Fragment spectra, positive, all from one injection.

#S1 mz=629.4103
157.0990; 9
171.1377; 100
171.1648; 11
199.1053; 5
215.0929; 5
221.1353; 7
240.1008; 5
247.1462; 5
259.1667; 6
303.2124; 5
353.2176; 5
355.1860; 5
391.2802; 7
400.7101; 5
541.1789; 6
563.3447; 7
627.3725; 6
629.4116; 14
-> Tentative composition C30H61O13+. Estimated probability 0.61. RT = 3.5 min.
Annotated peaks: 171.1377 C10H19O2+; 215.0929 C10H15O5+; 247.1462 C19H19+; 259.1667 C17H23O2+; 303.2124 C23H27+; 353.2176 C16H33O8+; 563.3447 C28H51O11+ (loss of C2H10O2); 629.4116 C30H61O13+ (precursor)
Candidates for C30H60O13 [M+H]+, with the chance of each: CCCCC(CC)C(=O)OCCOCCOCCOCCOCCOCCOCCOCCOCCOCCOCCO, p=0.15; CCCCCCCC(=O)OCCOCCOCCOCCOCCOCCOCCOCCOCCOCCOCCO, p=0.11; something else, p=0.74

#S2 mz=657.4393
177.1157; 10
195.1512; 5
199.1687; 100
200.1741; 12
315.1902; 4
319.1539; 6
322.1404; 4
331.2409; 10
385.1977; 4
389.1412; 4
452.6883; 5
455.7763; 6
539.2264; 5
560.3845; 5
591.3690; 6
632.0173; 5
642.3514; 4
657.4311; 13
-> [M+H]+ of C32H64O13; best candidate, uncertain: CCCCCCCCCC(=O)OCCOCCOCCOCCOCCOCCOCCOCCOCCOCCOCCO. A better scan would help confirm this. Estimated probability 0.64. RT = 4.3 min.
Annotated peaks: 199.1687 C12H23O2+; 319.1539 C18H23O5+; 331.2409 C25H31+; 591.3690 C30H55O11+ (loss of C2H10O2)
Candidates for C32H64O13 [M+H]+, with the chance of each: CCCCCCCCCC(=O)OCCOCCOCCOCCOCCOCCOCCOCCOCCOCCOCCO, p=0.64; something else, p=0.36

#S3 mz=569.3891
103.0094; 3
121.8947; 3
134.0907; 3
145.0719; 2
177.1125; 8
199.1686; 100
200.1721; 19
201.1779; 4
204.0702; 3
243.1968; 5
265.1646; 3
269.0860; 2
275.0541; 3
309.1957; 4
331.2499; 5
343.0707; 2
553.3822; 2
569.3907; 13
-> Tentative composition C28H57O11+. Estimated probability 0.54. RT = 4.3 min.
Annotated peaks: 177.1125 C8H17O4+; 199.1686 C12H23O2+; 243.1968 C14H27O3+; 331.2499 C18H35O5+; 569.3907 C28H57O11+ (precursor)
Candidates for C28H56O11 [M+H]+, with the chance of each: CCCCCCCCCC(=O)OCCOCCOCCOCCOCCOCCOCCOCCOCCO, p=0.29; something else, p=0.71

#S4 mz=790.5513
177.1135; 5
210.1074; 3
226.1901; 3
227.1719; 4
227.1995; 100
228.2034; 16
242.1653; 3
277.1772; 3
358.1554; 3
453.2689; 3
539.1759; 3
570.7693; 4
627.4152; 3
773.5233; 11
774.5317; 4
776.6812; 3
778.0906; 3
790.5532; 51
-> Tentatively CCCCCCCCCCCC(=O)OCCOCCOCCOCCOCCOCCOCCOCCOCCOCCOCCOCCOCCO or a related isomer (C38H76O15, [M+NH4]+). Class: Fatty Acyls. Estimated probability 0.68. RT = 5.8 min.
Annotated peaks: 177.1135 C8H17O4+; 227.1995 C14H27O2+; 773.5233 C38H77O15+ (loss of NH3); 790.5532 C38H80NO15+ (precursor)
Candidates for C38H76O15 [M+NH4]+, with the chance of each: CCCCCCCCCCCC(=O)OCCOCCOCCOCCOCCOCCOCCOCCOCCOCCOCCOCCOCCO, p=0.68; something else, p=0.32

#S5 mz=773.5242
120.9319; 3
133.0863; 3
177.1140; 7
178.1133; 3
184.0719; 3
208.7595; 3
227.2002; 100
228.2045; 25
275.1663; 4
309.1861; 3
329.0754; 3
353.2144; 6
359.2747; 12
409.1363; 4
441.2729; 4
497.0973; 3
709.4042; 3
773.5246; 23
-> Tentatively CCCCCCCCCCCC(=O)OCCOCCOCCOCCOCCOCCOCCOCCOCCOCCOCCOCCOCCO or a related isomer (C38H76O15, [M+H]+). Class: Fatty Acyls. A better scan would help confirm this. Estimated probability 0.64. RT = 5.8 min.
Annotated peaks: 177.1140 C8H17O4+; 227.2002 C14H27O2+; 441.2729 C20H41O10+; 773.5246 C38H77O15+ (precursor)
Candidates for C38H76O15 [M+H]+, with the chance of each: CCCCCCCCCCCC(=O)OCCOCCOCCOCCOCCOCCOCCOCCOCCOCCOCCOCCOCCO, p=0.64; something else, p=0.36

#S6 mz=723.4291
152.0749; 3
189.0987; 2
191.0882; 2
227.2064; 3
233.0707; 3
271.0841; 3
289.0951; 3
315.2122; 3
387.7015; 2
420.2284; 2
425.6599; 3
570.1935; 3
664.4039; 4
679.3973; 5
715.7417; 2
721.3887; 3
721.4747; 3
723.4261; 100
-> Composition C34H68KO13+; not identified further. This ion alone may not settle the call. RT = 5.9 min

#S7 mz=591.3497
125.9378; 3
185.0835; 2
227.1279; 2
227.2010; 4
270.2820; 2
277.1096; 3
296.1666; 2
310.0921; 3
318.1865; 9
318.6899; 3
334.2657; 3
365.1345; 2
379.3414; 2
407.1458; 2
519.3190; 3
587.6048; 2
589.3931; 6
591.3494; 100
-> Tentative composition C28H56KO10+. This ion alone may not settle the call. RT = 6.0 min

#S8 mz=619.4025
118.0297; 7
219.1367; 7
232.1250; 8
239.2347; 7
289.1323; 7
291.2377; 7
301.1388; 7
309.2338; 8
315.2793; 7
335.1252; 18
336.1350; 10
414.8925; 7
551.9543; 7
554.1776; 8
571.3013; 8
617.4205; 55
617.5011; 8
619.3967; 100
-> Tentative composition C30H60NaO11+. This ion alone may not settle the call. RT = 6.1 min

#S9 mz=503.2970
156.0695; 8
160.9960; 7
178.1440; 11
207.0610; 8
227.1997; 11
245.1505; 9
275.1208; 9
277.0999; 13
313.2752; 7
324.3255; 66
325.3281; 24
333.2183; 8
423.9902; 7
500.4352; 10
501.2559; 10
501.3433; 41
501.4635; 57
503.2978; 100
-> Composition C24H48KO8+; not identified further. This ion alone may not settle the call. RT = 6.1 min

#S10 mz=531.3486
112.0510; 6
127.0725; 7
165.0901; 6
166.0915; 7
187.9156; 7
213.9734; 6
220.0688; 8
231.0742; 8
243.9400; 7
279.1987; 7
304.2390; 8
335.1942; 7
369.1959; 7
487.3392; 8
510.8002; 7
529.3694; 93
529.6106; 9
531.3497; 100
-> Tentative composition C26H52NaO9+. This ion alone may not settle the call. RT = 6.1 min

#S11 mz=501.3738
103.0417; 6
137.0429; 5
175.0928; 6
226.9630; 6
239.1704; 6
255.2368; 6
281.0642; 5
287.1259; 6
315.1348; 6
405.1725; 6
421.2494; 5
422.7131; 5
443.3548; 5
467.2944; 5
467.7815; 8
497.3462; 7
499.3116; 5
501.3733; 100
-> Tentative composition C26H54NaO7+. This ion alone may not settle the call. RT = 7.0 min

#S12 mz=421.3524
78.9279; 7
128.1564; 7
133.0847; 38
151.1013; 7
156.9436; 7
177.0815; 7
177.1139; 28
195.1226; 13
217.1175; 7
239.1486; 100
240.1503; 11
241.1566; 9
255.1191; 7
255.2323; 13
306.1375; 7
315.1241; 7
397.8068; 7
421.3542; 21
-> Tentative composition C23H49O6+. Estimated probability 0.52. RT = 7.1 min.
Annotated peaks: 195.1226 C8H19O5+; 239.1486 C10H23O6+; 421.3542 C23H49O6+ (precursor)

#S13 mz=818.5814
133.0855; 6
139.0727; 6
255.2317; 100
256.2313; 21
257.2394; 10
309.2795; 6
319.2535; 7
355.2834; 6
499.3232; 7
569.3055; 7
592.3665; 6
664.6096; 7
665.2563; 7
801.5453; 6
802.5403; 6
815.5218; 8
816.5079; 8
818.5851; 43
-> Tentatively CCCCCCCCCCCCCC(=O)OCCOCCOCCOCCOCCOCCOCCOCCOCCOCCOCCOCCOCCO or a related isomer (C40H80O15, [M+NH4]+). A better scan would help confirm this. Estimated probability 0.63. RT = 7.1 min.
Annotated peaks: 133.0855 C6H13O3+; 255.2317 C16H31O2+; 309.2795 C20H37O2+; 355.2834 C21H39O4+; 818.5851 C40H84NO15+ (precursor)
Candidates for C40H80O15 [M+NH4]+, with the chance of each: CCCCCCCCCCCCCC(=O)OCCOCCOCCOCCOCCOCCOCCOCCOCCOCCOCCOCCOCCO, p=0.63; something else, p=0.37

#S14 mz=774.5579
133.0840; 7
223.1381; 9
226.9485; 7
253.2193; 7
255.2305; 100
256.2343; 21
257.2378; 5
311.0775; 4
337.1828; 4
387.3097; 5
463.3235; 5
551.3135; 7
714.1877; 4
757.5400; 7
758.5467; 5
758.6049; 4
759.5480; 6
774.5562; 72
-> Tentative composition C38H80NO14+. This ion alone may not settle the call. Estimated probability 0.74. RT = 7.1 min.
Annotated peaks: 133.0840 C6H13O3+; 255.2305 C16H31O2+; 311.0775 C14H15O8+; 387.3097 C22H43O5+; 774.5562 C38H80NO14+ (precursor)

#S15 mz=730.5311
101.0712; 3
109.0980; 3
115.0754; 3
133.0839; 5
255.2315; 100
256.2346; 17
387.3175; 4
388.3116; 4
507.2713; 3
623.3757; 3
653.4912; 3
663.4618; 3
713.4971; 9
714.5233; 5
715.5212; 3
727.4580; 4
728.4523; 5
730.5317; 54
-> Tentatively CCCCCCCCCCCCCC(=O)OCCOCCOCCOCCOCCOCCOCCOCCOCCOCCOCCO or a related isomer (C36H72O13, [M+NH4]+). A better scan would help confirm this. Estimated probability 0.65. RT = 7.1 min.
Annotated peaks: 255.2315 C16H31O2+; 713.4971 C36H73O13+ (loss of NH3); 730.5317 C36H76NO13+ (precursor)
Candidates for C36H72O13 [M+NH4]+, with the chance of each: CCCCCCCCCCCCCC(=O)OCCOCCOCCOCCOCCOCCOCCOCCOCCOCCOCCO, p=0.65; something else, p=0.35

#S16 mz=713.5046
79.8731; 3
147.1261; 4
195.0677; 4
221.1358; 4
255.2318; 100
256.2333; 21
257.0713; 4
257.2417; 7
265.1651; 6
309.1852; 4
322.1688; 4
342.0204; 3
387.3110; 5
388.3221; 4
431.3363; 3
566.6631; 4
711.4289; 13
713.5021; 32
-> Tentative composition C36H73O13+. This ion alone may not settle the call. Estimated probability 0.64. RT = 7.2 min.
Annotated peaks: 255.2318 C16H31O2+; 265.1651 C12H25O6+; 309.1852 C21H25O2+; 387.3110 C22H43O5+; 713.5021 C36H73O13+ (precursor)

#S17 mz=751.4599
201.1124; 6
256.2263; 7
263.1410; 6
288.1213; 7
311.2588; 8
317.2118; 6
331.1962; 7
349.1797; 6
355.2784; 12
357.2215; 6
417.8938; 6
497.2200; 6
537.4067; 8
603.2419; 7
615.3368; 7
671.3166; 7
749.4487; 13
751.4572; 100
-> Tentative composition C36H72KO13+. This ion alone may not settle the call. RT = 7.2 min

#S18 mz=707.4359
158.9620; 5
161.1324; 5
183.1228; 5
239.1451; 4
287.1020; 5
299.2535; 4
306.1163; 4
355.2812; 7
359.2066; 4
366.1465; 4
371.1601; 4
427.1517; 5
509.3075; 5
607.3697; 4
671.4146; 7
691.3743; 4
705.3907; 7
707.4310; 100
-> Composition C34H68KO12+; not identified further. This ion alone may not settle the call. RT = 7.2 min

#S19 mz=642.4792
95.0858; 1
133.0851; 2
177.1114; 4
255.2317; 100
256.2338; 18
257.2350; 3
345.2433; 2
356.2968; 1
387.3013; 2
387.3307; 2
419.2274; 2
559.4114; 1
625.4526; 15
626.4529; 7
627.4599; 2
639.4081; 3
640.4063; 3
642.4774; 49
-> [M+NH4]+ of C32H64O11; probably CCCCCCCCCCCCCC(=O)OCCOCCOCCOCCOCCOCCOCCOCCOCCO or a near isomer. Class: Fatty Acyls. Estimated probability 0.71. RT = 7.2 min.
Annotated peaks: 255.2317 C16H31O2+; 625.4526 C32H65O11+ (loss of NH3); 626.4529 C31H64NO11+ (loss of CH4); 642.4774 C32H68NO11+ (precursor)
Candidates for C32H64O11 [M+NH4]+, with the chance of each: CCCCCCCCCCCCCC(=O)OCCOCCOCCOCCOCCOCCOCCOCCOCCO, p=0.71; something else, p=0.29

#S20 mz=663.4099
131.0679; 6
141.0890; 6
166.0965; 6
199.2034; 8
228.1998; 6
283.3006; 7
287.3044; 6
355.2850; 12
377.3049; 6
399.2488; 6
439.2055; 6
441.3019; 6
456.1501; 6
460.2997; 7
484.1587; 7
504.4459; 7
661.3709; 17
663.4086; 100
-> Composition C32H64KO11+; not identified further. This ion alone may not settle the call. RT = 7.2 min

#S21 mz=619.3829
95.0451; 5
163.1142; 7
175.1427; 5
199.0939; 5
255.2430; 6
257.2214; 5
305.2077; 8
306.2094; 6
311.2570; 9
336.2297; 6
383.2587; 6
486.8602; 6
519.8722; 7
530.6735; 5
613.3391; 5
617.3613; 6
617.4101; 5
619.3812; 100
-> Composition C30H60KO10+; not identified further. This ion alone may not settle the call. RT = 7.3 min

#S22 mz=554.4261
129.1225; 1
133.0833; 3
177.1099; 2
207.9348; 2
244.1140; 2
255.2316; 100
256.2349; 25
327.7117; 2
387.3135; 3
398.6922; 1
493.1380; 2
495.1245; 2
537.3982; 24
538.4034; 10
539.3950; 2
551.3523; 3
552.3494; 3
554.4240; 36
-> [M+NH4]+ of C28H56O9; probably CCCCCCCCCCCCCC(=O)OCCOCCOCCOCCOCCOCCOCCO or a near isomer. Class: Fatty Acyls. Estimated probability 0.71. RT = 7.3 min.
Annotated peaks: 255.2316 C16H31O2+; 537.3982 C28H57O9+ (loss of NH3); 554.4240 C28H60NO9+ (precursor)
Candidates for C28H56O9 [M+NH4]+, with the chance of each: CCCCCCCCCCCCCC(=O)OCCOCCOCCOCCOCCOCCOCCO, p=0.71; something else, p=0.29

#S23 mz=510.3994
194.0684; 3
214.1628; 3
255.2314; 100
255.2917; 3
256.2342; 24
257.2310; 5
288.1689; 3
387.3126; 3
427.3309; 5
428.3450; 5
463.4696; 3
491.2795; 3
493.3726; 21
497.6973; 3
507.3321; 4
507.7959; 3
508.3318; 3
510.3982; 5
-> Tentatively CCCCCCCCCCCCCC(=O)OCCOCCOCCOCCOCCOCCO or a related isomer (C26H52O8, [M+NH4]+). Class: Fatty Acyls. Estimated probability 0.54. RT = 7.4 min.
Annotated peaks: 255.2314 C16H31O2+; 493.3726 C26H53O8+ (loss of NH3); 510.3982 C26H56NO8+ (precursor)
Candidates for C26H52O8 [M+NH4]+, with the chance of each: CCCCCCCCCCCCCC(=O)OCCOCCOCCOCCOCCOCCO, p=0.54; something else, p=0.46

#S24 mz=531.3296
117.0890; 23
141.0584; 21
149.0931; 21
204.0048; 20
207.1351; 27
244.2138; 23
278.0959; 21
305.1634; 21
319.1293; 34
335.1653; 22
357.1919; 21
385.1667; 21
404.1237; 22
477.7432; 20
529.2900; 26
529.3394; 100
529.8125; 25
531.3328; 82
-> Composition C26H52KO8+; not identified further. This ion alone may not settle the call. RT = 7.4 min

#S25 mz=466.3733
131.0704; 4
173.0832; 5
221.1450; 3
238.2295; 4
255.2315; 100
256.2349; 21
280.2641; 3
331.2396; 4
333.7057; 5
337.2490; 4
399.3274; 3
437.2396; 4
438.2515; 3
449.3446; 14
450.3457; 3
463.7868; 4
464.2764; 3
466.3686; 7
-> Tentatively CCCCCCCCCCCCCC(=O)OCCOCCOCCOCCOCCO or a related isomer (C24H48O7, [M+NH4]+). Class: Fatty Acyls. Estimated probability 0.62. RT = 7.4 min.
Annotated peaks: 131.0704 C6H11O3+; 255.2315 C16H31O2+; 449.3446 C24H49O7+ (loss of NH3); 466.3686 C24H52NO7+ (precursor)
Candidates for C24H48O7 [M+NH4]+, with the chance of each: CCCCCCCCCCCCCC(=O)OCCOCCOCCOCCOCCO, p=0.62; something else, p=0.38

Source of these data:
Sample origin: Cyanobacteria
Mass spectrometer: maXis
Preparation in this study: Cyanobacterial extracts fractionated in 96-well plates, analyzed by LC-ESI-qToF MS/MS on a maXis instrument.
Sample metadata: method: LC-ESI-qToF MS/MS, maXis
Data set: Cyanobacteria
MassIVE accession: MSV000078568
